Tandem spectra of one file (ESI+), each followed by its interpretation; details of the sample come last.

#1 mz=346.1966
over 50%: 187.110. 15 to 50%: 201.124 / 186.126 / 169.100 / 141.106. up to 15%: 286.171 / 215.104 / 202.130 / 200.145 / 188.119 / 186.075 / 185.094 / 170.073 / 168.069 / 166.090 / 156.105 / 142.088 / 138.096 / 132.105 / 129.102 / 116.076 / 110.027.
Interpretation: Likely formula C15H27N3O6 ([M+H]+, ion C15H28N3O6+). Estimated probability 0.72. Retention 2.3 min.
Peaks:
  m/z 215.104 C9H15N2O4+ loss of C6H13NO2
  m/z 201.124 C9H17N2O3+ loss of C6H11NO3
  m/z 200.145 C14H18N+ loss of CH10N2O6
  m/z 188.119 C11H14N3+ loss of C4H14O6
  m/z 187.110 C8H15N2O3+ loss of C7H13NO3
  m/z 185.094 C8H13N2O3+ loss of C7H15NO3
  m/z 170.073 C10H8N3+ loss of C5H20O6
Structure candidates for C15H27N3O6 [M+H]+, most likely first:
  Asp-Val-Leu, CC(C)CC(NC(=O)C(NC(=O)C(N)CC(=O)O)C(C)C)C(=O)O, p=4%
  Val-Asp-Ile, CCC(C)C(NC(=O)C(CC(=O)O)NC(=O)C(N)C(C)C)C(=O)O, p=4%
  Leu-Asp-Val, CC(C)CC(N)C(=O)NC(CC(=O)O)C(=O)NC(C(=O)O)C(C)C, p=4%
  Asp-Val-Ile, CCC(C)C(NC(=O)C(NC(=O)C(N)CC(=O)O)C(C)C)C(=O)O, p=3%
  something else, p=85%

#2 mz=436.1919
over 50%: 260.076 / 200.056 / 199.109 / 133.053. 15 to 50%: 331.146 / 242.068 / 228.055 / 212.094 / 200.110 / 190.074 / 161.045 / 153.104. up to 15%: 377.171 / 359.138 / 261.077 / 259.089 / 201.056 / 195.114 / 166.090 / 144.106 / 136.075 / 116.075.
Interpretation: By mass alone: 153.104 C8H13N2O+. No confident formula. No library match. Retention 2.4 min.

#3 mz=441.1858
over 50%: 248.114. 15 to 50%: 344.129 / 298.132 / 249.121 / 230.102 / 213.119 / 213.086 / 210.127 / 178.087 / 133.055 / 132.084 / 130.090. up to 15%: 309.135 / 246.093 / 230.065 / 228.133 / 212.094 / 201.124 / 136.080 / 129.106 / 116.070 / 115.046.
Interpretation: By mass alone: 116.070 C5H10NO2+. No confident formula. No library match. Retention 2.4 min.

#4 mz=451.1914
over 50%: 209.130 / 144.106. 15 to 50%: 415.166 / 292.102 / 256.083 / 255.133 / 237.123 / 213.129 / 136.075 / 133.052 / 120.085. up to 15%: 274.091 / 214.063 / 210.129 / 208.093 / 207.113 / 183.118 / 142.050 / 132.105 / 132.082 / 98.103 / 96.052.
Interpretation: By mass alone: 142.050 C6H8NO3+, 132.082 C9H10N+. No confident formula. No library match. Retention 2.4 min.

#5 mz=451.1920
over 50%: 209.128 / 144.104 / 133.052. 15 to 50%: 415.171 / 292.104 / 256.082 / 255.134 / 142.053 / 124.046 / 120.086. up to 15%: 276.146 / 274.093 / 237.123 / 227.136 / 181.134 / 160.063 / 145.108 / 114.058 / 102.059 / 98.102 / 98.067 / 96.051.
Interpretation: No confident formula. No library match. Retention 2.4 min.

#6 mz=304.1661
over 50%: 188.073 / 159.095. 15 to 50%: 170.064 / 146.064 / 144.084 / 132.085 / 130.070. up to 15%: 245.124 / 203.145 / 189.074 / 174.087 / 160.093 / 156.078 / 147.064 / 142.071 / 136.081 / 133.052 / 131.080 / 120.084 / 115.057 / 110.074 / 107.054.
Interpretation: Ion formula C16H22N3O3+; adduct and structure open. A better scan would help confirm this. Much of the strong signal is not assigned to this ion. Retention 2.5 min.

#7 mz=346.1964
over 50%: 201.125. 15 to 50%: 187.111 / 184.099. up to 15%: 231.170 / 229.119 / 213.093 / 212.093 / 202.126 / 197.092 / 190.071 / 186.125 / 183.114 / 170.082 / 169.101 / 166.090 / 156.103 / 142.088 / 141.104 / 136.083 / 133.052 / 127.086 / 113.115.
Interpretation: Likely formula C15H27N3O6 ([M+H]+, ion C15H28N3O6+). Estimated probability 0.81. Retention 2.5 min.
Peaks:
  m/z 229.119 C10H17N2O4+ loss of C5H11NO2
  m/z 212.093 C10H14NO4+ loss of C5H14N2O2
  m/z 201.125 C9H17N2O3+ loss of C6H11NO3
  m/z 186.125 C8H16N3O2+ loss of C7H12O4
  m/z 184.099 C9H14NO3+ loss of C6H14N2O3
  m/z 183.114 C9H15N2O2+ loss of C6H13NO4
  m/z 170.082 C8H12NO3+ loss of C7H16N2O3
  m/z 156.103 C8H14NO2+ loss of C7H14N2O4
  m/z 142.088 C7H12NO2+
  m/z 141.104 C7H13N2O+
Structure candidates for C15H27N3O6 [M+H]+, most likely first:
  Leu-Asp-Val, CC(C)CC(N)C(=O)NC(CC(=O)O)C(=O)NC(C(=O)O)C(C)C, p=20%
  Asp-Leu-Val, CC(C)CC(NC(=O)C(N)CC(=O)O)C(=O)NC(C(=O)O)C(C)C, p=12%
  Asp-Ile-Val, CCC(C)C(NC(=O)C(N)CC(=O)O)C(=O)NC(C(=O)O)C(C)C, p=8%
  Ile-Asp-Val, CCC(C)C(N)C(=O)NC(CC(=O)O)C(=O)NC(C(=O)O)C(C)C, p=3%
  something else, p=57%

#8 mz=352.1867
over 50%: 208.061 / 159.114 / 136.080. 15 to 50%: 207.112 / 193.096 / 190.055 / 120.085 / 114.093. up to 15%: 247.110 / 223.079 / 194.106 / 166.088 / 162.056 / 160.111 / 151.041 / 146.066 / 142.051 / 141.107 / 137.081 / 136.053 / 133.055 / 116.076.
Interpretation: Likely formula C17H25N3O5 ([M+H]+, ion C17H26N3O5+). A better scan would help confirm this. Estimated probability 0.79. Retention 2.7 min.
Peaks:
  m/z 247.110 C13H15N2O3+ loss of C4H11NO2
  m/z 208.061 C10H10NO4+ loss of C7H16N2O
  m/z 166.088 C9H12NO2+ loss of C8H14N2O3
  m/z 162.056 C9H8NO2+ loss of C8H18N2O3
  m/z 159.114 C7H15N2O2+ loss of C10H11NO3
  m/z 142.051 C6H8NO3+
  m/z 114.093 C6H12NO+
Structure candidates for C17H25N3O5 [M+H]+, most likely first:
  Ser-Val-Phe, CC(C)C(NC(=O)C(N)CO)C(=O)NC(Cc1ccccc1)C(=O)O, p=19%
  Ser-Phe-Val, CC(C)C(NC(=O)C(Cc1ccccc1)NC(=O)C(N)CO)C(=O)O, p=5%
  Val-Ser-Phe, CC(C)C(N)C(=O)NC(CO)C(=O)NC(Cc1ccccc1)C(=O)O, p=3%
  Phe-Ser-Val, CC(C)C(NC(=O)C(CO)NC(=O)C(N)Cc1ccccc1)C(=O)O, p=3%
  something else, p=70%

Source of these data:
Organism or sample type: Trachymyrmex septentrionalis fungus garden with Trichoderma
Instrument: impact
Material: fungus garden
Extract: dichloromethane-methanol 2:1
Title: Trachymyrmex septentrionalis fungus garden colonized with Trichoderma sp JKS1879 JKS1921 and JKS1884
